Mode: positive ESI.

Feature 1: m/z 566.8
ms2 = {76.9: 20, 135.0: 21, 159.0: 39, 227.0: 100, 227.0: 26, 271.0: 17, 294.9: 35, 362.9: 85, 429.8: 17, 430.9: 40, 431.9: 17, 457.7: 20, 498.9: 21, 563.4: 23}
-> Reads as inorganic or metal-containing ion. Retention time: 9.5 min.

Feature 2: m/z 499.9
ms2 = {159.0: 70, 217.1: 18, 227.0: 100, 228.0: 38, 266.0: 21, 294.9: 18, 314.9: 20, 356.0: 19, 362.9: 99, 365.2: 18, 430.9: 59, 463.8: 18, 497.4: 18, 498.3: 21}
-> Reads as inorganic or metal-containing ion. Retention time: 9.7 min.

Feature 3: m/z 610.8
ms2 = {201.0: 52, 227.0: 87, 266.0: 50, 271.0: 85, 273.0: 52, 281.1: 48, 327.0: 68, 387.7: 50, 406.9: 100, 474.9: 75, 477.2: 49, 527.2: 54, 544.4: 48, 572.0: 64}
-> Reads as inorganic or metal-containing ion. Retention time: 9.9 min.

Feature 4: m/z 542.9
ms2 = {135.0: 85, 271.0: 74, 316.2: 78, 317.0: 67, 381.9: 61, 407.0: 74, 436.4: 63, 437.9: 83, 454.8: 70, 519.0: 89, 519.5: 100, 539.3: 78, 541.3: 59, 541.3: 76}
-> Reads as inorganic or metal-containing ion. Retention time: 8.2 min.

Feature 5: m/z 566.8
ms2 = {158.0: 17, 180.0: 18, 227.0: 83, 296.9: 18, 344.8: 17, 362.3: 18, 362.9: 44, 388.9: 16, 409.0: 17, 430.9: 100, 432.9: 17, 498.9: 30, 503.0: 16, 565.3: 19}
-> Reads as inorganic or metal-containing ion. Retention time: 9.7 min.

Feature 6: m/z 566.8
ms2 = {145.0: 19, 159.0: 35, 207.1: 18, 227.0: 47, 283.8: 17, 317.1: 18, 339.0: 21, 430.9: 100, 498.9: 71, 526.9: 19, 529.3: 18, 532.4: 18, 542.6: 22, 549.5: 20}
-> Reads as inorganic or metal-containing ion. Retention time: 9.0 min.

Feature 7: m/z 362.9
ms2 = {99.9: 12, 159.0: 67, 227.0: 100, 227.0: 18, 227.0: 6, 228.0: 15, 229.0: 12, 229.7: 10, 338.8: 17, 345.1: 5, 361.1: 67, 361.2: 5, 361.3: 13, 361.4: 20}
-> Reads as inorganic or metal-containing ion. Retention time: 9.7 min.

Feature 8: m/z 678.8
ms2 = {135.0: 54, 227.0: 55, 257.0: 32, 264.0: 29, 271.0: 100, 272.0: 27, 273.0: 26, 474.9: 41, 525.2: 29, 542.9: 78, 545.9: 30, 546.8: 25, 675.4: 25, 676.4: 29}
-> Reads as inorganic or metal-containing ion. Retention time: 9.1 min.

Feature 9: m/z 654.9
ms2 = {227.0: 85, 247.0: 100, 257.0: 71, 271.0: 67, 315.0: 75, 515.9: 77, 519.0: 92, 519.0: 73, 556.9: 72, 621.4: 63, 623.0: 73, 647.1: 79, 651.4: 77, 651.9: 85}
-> Reads as inorganic or metal-containing ion. Retention time: 9.3 min.

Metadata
Species: Homo sapiens
Mass spectrometer: maXis
Material: skin swab
Data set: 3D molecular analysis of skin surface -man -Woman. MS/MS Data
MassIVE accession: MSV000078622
